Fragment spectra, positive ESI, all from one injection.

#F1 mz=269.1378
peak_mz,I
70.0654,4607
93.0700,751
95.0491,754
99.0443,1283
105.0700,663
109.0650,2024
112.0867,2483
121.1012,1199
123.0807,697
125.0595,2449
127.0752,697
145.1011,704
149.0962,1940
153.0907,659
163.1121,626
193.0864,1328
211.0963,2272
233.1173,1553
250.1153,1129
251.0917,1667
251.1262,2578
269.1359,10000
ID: Mass differences fit 2 H2O to 233.1173. Fragments with one fitting formula: 149.0962 C10H13O+, 125.0595 C7H9O2+, 112.0867 C5H10N3+, 109.0650 C7H9O+, 99.0443 C5H7O2+, 95.0491 C6H7O+, 93.0700 C7H9+, 70.0654 C4H8N+. Possible markers: 70.0654 (proline immonium). Elutes at 156 s.

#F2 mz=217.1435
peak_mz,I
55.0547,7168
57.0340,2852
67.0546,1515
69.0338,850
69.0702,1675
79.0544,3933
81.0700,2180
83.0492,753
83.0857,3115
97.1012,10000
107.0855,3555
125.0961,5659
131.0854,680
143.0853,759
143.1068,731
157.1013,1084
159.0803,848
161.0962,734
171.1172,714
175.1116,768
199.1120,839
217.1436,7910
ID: A weak lead: MG 8:0;O, C11H22O5, [M+H-H2O]+. Confidence 0.55. Elutes at 157 s.

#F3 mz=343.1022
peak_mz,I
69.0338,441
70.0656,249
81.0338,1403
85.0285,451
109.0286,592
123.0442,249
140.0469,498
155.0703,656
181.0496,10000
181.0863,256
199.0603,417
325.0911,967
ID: Fragments: 325.0911 C15H17O8+, 181.0496 C9H9O4+, 155.0703 C8H11O3+, 109.0286 C6H5O2+, 85.0285 C4H5O2+, 81.0338 C5H5O+. Tentatively COc1cc(C(=O)OCC2OC(O)C(O)C(O)C2O)cc(OC)c1O or a related isomer (C15H20O10, [M+H-H2O]+). Class: Tannins. Confidence 0.58. Elutes at 157 s.
Chance of each structure for C15H20O10 [M+H-H2O]+: COc1cc(C(=O)OCC2OC(O)C(O)C(O)C2O)cc(OC)c1O 58%; Benzoic acid + 1O, 2MeO, O-Hex, COc1cc(C(=O)OC2OC(CO)C(O)C(O)C2O)cc(OC)c1O 5%; other 37%

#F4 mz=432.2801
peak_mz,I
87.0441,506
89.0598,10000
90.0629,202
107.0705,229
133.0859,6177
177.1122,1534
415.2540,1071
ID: [M+NH4]+ of C18H38O10, probably Nonaethylene glycol, OCCOCCOCCOCCOCCOCCOCCOCCOCCO. Class: Organooxygen compounds. Confidence 0.88. Elutes at 158 s.
Chance of each structure for C18H38O10 [M+NH4]+: Nonaethylene glycol, OCCOCCOCCOCCOCCOCCOCCOCCOCCO 88%; other 12%

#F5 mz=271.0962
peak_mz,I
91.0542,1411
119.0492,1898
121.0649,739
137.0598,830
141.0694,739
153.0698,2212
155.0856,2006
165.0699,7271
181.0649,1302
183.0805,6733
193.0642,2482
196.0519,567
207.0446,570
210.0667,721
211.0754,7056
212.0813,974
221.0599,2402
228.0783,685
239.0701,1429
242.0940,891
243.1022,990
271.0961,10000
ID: Tentatively COc1cc(C=Cc2ccc(O)c(C=O)c2)ccc1O or a related isomer (C16H14O4, [M+H]+). Class: Stilbenes. Confidence 0.50. Elutes at 158 s.
Chance of each structure for C16H14O4 [M+H]+: COc1cc(C=Cc2ccc(O)c(C=O)c2)ccc1O 12%; COc1cc(C=Cc2ccc(O)cc2)cc(C=O)c1O (in silico) 5%; other 83%

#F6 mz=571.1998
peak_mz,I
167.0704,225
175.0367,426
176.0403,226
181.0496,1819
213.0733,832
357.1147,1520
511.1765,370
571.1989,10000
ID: Fragments: 357.1147 C14H22NaO9+, 213.0733 C8H14NaO5+, 181.0496 C9H9O4+. C24H36NaO14+; most likely C24H36O14 as [M+Na]+. No structure assigned. Confidence 0.81. Elutes at 160 s.

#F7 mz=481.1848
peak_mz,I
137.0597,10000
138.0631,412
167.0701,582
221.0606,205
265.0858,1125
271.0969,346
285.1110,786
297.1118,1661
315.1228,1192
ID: Fragments: 315.1228 C18H19O5+, 297.1118 C18H17O4+, 137.0597 C8H9O2+. Best ion formula, uncertain: C27H29O8+. Confidence 0.86. Elutes at 160 s.

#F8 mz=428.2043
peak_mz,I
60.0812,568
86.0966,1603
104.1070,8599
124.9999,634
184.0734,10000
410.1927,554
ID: Fragment formulas: 184.0734 C5H15NO4P+, 124.9999 C2H6O4P+, 104.1070 C5H14NO+, 86.0966 C5H12N+. Probably LPC 9:1;O2, C17H34NO9P, as [M+H]+. Confidence 0.78. Elutes at 161 s.

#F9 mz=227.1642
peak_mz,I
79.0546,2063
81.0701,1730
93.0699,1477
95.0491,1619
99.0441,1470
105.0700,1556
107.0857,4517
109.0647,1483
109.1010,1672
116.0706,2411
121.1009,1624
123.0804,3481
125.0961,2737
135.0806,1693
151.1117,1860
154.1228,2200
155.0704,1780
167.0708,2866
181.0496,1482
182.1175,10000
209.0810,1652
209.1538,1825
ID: Best ion formula, uncertain: C13H23O3+. Confidence 0.59. Elutes at 163 s.

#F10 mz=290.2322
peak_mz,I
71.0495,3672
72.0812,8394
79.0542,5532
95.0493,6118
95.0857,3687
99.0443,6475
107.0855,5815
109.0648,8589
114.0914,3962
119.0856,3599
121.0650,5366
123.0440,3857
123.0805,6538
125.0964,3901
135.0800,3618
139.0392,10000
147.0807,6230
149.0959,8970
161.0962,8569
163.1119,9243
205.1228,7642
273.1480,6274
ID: Best ion formula, uncertain: C15H32NO4+. Confidence 0.59. Elutes at 164 s.

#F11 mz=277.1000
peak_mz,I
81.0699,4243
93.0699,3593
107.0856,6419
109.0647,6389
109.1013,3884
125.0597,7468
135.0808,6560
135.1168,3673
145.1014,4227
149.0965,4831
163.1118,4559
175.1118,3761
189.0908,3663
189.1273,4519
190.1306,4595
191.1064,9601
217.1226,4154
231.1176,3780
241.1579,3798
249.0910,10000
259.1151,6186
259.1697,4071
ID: Fragments with one fitting formula: 163.1118 C11H15O+, 149.0965 C10H13O+, 145.1014 C11H13+, 125.0597 C7H9O2+, 109.1013 C8H13+, 109.0647 C7H9O+, 107.0856 C8H11+, 81.0699 C6H9+. Elutes at 165 s.

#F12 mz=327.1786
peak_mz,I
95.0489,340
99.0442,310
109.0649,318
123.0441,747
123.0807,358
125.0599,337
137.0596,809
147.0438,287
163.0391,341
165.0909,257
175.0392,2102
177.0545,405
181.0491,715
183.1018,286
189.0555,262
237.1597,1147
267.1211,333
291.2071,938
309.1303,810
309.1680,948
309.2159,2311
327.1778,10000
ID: Mass differences fit H2O to 309.1680. Fragments with one fitting formula: 165.0909 C10H13O2+, 137.0596 C8H9O2+, 125.0599 C7H9O2+, 123.0441 C7H7O2+, 109.0649 C7H9O+, 99.0442 C5H7O2+, 95.0489 C6H7O+. Elutes at 166 s.

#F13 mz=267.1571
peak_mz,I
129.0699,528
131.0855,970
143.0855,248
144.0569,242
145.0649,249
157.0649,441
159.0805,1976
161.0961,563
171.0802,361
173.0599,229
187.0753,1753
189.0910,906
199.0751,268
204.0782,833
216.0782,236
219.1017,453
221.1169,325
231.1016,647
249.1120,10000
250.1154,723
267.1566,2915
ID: Fragments with one fitting formula: 131.0855 C10H11+. Elutes at 167 s.

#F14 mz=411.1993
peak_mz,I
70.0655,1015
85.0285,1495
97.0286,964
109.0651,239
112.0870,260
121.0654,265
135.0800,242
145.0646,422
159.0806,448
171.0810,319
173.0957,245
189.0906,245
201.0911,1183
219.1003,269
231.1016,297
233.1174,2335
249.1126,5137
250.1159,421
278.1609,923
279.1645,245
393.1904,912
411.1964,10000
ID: Mass differences fit H2O to 393.1904. Fragments with one fitting formula: 112.0870 C5H10N3+, 97.0286 C5H5O2+, 85.0285 C4H5O2+, 70.0655 C4H8N+. Possible markers: 70.0655 (proline immonium). Elutes at 167 s.

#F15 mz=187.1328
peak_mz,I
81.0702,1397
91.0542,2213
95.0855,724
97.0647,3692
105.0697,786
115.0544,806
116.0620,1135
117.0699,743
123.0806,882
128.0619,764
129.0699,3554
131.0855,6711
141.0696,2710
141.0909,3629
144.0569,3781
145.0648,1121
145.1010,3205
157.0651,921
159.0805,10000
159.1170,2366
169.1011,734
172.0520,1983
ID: The ion is C10H19O3+. This scan alone may not settle the call. Elutes at 168 s.

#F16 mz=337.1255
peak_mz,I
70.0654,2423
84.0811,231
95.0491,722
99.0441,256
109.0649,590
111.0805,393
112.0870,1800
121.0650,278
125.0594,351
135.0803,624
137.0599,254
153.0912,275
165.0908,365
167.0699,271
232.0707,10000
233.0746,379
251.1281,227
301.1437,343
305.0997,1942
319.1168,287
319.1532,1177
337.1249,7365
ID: Formula candidates: C13H17N6O5+, score 0.60. Top candidate: [M+H]+ of C13H16N6O5. Mass differences fit CH4O to 305.0997. Fragments with one fitting formula: 112.0870 C5H10N3+, 109.0649 C7H9O+, 95.0491 C6H7O+, 70.0654 C4H8N+. Possible markers: 70.0654 (proline immonium). Elutes at 168 s.

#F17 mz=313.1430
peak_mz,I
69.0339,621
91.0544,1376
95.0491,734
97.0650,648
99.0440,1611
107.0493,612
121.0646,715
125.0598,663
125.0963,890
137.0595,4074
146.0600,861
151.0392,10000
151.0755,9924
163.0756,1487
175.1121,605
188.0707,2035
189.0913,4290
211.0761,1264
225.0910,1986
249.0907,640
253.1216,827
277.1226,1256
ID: Assigned ions: 225.0910 C15H13O2+, 189.0913 C12H13O2+, 151.0755 C9H11O2+, 151.0392 C8H7O3+, 137.0595 C8H9O2+, 99.0440 C5H7O2+. C19H21O4+; most likely C19H20O4 as [M+H]+. No structure assigned. Confidence 0.80. Elutes at 168 s.

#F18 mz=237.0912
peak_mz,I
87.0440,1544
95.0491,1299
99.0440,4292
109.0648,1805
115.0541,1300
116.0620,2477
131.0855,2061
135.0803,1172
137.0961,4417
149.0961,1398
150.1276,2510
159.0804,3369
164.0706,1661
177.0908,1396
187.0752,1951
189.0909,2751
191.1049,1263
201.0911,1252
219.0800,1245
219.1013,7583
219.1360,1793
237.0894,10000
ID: Mass differences fit H2O to 219.0800. Fragments with one fitting formula: 131.0855 C10H11+, 115.0541 C9H7+, 99.0440 C5H7O2+, 87.0440 C4H7O2+. Elutes at 170 s.

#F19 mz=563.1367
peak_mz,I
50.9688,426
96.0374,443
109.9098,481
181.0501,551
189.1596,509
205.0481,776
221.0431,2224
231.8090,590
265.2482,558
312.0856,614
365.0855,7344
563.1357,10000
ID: The ion is C24H28NaO14+. This scan alone may not settle the call. Elutes at 170 s.

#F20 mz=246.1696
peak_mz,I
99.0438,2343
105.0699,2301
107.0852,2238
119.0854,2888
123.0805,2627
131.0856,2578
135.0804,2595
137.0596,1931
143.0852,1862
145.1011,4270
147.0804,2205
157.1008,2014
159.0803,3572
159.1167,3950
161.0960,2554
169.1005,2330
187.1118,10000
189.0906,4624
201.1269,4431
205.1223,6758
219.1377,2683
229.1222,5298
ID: C12H24NO4+; most likely C12H20O4 as [M+NH4]+. No structure assigned. Elutes at 174 s.

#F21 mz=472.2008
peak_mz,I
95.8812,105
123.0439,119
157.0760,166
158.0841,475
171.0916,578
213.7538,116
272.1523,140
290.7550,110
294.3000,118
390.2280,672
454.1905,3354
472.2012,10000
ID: Formula candidates: C23H30N5O4S+, score 0.36. Mass differences fit H2O to 454.1905. Fragments with one fitting formula: 171.0916 C11H11N2+. Elutes at 175 s.

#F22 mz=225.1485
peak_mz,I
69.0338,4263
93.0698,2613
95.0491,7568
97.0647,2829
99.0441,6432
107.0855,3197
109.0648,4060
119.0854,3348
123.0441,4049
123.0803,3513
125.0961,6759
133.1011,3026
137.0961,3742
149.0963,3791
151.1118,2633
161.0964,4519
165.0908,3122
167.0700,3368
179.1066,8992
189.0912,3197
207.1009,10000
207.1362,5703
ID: C13H21O3+; most likely C13H20O3 as [M+H]+. No structure assigned. Confidence 0.88. Elutes at 175 s.

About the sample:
Organism or sample type: Homo sapiens
MS platform: Q Exactive
Preparation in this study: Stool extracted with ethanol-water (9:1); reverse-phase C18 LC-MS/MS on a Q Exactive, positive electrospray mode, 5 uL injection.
Sample metadata: extract: ethanol-water (9:1); treatment: sleep restriction/sleep loss; method: C18 reverse phase, positive mode, Q Exactive; material: stool; time: visit 2
Project: ONR Primary - Stool
Tags: metabolomics, GNPS, Humans, Sleep
Accession: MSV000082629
